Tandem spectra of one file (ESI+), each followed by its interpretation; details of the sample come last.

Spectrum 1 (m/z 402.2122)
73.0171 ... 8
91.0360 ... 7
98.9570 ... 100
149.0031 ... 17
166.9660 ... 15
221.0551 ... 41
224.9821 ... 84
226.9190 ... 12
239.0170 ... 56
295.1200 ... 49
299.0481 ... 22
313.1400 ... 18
Ion formula probably C19H32NO8+. A better scan would help confirm this. Much of the strong signal is not assigned to this ion. Retention 58.0 min.

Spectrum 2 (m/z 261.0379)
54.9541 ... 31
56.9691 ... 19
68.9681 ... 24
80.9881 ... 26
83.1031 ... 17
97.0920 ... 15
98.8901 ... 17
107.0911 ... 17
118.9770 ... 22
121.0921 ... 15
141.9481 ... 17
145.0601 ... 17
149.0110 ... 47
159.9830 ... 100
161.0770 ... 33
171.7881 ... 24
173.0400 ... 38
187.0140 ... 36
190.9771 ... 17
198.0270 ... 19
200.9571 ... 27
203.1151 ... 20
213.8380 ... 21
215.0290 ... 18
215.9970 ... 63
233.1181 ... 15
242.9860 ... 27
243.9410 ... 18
Unassigned. Retention 58.0 min.

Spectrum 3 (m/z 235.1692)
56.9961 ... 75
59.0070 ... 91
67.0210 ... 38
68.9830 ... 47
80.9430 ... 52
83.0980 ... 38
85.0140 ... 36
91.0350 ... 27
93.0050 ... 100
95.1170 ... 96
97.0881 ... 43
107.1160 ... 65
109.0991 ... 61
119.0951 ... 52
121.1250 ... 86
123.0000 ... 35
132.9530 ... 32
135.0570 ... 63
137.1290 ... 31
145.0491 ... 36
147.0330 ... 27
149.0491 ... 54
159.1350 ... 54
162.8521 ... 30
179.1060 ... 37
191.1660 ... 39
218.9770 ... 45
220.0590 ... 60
Ion formula probably C15H23O2+. Much of the strong signal is not assigned to this ion. Retention 58.0 min.

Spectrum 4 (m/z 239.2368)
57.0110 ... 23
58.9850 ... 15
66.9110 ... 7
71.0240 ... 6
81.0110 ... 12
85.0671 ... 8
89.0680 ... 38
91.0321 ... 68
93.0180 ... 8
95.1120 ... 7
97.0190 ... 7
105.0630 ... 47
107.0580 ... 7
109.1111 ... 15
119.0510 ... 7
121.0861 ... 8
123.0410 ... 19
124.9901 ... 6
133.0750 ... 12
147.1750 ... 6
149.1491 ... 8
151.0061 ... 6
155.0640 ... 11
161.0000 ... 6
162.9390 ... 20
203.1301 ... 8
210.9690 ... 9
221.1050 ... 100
Unassigned. Retention 58.0 min.

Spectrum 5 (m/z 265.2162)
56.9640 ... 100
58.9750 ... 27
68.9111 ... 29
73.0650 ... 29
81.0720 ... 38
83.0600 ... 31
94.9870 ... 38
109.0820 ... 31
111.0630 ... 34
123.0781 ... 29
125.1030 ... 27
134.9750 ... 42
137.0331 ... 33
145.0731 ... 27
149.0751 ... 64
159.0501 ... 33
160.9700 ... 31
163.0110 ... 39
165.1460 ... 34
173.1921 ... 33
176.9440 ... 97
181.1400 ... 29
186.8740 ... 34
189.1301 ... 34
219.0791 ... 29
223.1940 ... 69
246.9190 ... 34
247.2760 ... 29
Unknown. Retention 58.0 min.

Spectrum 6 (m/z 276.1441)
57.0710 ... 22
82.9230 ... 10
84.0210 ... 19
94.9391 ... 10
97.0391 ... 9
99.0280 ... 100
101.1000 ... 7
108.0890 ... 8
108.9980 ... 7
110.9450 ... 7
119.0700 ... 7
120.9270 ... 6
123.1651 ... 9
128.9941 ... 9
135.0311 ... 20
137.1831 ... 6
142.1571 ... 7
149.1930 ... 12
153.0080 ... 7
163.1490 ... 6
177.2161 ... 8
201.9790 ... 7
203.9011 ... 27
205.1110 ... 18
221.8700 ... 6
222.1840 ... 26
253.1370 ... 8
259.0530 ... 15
No confident match or formula. Retention 58.0 min.

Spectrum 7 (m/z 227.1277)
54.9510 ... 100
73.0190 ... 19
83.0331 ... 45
Ion formula C12H19O4+; adduct and structure open. A better scan would help confirm this. Much of the strong signal is not assigned to this ion. Retention 58.1 min.

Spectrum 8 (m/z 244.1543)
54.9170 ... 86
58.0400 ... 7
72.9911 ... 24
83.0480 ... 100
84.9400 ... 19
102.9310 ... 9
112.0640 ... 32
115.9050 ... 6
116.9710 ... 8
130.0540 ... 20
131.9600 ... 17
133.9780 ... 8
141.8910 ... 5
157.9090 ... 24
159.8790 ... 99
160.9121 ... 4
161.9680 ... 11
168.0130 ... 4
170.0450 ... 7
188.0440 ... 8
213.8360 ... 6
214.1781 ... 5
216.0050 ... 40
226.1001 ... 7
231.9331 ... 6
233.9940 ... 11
Ion formula probably C12H22NO4+. Much of the strong signal is not assigned to this ion. Retention 58.1 min.

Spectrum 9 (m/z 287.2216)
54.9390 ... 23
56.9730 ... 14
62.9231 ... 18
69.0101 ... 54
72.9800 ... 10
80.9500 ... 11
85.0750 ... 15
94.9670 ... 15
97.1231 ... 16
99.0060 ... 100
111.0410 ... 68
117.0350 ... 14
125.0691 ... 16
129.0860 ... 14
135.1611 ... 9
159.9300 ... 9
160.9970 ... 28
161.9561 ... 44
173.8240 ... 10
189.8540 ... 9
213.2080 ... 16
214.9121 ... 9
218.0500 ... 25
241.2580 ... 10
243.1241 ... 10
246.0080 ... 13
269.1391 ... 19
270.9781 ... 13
Ion formula probably C16H31O4+. Much of the strong signal is not assigned to this ion. Retention 58.1 min.

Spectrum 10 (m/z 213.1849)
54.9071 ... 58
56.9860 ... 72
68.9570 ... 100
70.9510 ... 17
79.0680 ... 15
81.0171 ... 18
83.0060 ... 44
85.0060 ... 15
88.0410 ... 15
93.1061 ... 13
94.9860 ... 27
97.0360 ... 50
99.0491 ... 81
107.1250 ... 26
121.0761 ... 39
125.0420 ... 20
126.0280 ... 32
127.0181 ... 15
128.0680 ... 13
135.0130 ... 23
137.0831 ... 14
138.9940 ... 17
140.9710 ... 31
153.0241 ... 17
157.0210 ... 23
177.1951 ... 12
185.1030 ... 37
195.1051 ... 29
Ion formula probably C13H25O2+. Much of the strong signal is not assigned to this ion. Retention 58.1 min.

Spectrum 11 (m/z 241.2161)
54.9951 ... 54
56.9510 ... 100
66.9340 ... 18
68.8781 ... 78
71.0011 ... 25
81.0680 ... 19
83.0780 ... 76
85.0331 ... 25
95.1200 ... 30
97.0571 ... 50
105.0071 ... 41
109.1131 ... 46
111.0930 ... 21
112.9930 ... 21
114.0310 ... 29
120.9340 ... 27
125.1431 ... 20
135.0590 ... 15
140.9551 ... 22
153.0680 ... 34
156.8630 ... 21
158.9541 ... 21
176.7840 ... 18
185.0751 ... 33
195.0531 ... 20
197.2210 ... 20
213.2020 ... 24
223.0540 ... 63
Ion formula probably C15H29O2+. Much of the strong signal is not assigned to this ion. Retention 58.1 min.

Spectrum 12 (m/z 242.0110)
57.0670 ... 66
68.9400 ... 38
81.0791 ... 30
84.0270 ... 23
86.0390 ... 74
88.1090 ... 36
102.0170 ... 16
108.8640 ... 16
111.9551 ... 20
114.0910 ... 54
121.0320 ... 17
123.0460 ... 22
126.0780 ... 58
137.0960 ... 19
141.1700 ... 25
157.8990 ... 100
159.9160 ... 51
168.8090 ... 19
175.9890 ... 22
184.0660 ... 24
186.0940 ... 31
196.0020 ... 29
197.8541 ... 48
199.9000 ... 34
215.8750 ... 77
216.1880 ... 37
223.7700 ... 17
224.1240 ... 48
No annotation. Retention 58.1 min.

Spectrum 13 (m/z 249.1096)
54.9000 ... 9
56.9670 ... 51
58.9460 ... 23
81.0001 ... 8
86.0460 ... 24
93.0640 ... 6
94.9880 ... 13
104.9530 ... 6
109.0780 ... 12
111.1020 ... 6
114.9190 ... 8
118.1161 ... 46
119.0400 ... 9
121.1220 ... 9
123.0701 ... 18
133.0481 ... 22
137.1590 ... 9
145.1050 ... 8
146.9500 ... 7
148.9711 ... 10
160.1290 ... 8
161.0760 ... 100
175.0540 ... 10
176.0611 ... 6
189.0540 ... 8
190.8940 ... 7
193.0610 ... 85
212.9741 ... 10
Ion formula probably C12H18NaO4+. This ion alone may not settle the call. Much of the strong signal is not assigned to this ion. Retention 58.1 min.

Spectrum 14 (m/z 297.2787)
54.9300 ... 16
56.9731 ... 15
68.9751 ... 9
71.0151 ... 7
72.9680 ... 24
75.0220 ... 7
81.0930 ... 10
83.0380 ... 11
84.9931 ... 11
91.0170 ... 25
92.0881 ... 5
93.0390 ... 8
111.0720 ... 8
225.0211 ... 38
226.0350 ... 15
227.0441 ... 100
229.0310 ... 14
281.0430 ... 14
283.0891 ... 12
Ion formula probably C19H37O2+. Much of the strong signal is not assigned to this ion. Retention 58.1 min.

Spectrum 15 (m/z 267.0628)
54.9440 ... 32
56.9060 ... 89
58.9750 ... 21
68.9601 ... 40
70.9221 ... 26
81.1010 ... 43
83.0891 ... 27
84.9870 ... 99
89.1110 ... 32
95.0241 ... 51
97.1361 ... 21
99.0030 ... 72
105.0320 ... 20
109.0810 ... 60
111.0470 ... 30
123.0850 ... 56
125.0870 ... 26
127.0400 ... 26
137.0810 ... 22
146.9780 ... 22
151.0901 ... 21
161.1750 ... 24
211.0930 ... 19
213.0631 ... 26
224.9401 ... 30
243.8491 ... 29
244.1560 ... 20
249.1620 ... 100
Unknown. Retention 58.1 min.

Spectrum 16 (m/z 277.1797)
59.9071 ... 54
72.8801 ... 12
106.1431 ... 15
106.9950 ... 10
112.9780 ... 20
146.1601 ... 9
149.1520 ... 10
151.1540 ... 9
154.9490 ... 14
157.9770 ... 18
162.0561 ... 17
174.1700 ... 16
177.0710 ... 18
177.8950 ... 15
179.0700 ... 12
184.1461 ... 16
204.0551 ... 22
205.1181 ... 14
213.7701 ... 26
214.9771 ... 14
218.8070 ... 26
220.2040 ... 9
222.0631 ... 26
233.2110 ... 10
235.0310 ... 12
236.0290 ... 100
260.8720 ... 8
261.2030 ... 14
Ion formula probably C17H25O3+. Much of the strong signal is not assigned to this ion. Retention 58.1 min.

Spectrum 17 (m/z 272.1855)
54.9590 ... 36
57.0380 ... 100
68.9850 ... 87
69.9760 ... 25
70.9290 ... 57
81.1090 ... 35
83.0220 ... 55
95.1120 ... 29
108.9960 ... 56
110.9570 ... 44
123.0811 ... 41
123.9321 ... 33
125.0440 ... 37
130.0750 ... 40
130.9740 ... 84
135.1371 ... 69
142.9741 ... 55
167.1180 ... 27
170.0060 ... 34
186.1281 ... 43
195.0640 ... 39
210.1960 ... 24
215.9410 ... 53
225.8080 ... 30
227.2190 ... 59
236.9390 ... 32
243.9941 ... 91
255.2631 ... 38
Ion formula probably C14H26NO4+. Much of the strong signal is not assigned to this ion. Retention 58.1 min.

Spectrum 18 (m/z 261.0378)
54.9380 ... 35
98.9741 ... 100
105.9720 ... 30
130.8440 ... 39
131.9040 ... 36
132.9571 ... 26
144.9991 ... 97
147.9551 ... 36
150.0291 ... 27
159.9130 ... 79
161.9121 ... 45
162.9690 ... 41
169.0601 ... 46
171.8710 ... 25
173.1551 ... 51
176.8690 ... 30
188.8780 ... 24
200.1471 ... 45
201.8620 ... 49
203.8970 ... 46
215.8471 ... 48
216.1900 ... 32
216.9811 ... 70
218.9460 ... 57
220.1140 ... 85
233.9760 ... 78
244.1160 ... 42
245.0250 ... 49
No confident match or formula. Retention 58.1 min.

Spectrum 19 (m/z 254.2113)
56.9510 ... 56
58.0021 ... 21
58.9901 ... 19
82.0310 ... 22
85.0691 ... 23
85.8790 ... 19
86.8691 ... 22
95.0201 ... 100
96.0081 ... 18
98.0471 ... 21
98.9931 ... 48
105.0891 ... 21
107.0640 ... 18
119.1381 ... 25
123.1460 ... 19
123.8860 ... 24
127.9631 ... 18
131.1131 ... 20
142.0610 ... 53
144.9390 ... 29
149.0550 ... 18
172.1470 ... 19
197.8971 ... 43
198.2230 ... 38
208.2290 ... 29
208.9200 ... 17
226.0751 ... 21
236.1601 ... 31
Ion formula probably C15H28NO2+. Much of the strong signal is not assigned to this ion. Retention 58.1 min.

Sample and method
Organism: Homo sapiens
MS platform: Orbitrap Eclipse
Sample: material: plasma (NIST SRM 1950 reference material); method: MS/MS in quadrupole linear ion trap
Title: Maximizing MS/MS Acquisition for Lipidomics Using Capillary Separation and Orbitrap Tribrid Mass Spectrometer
Keywords: lipidomics, nanoLC, tribrid instrument
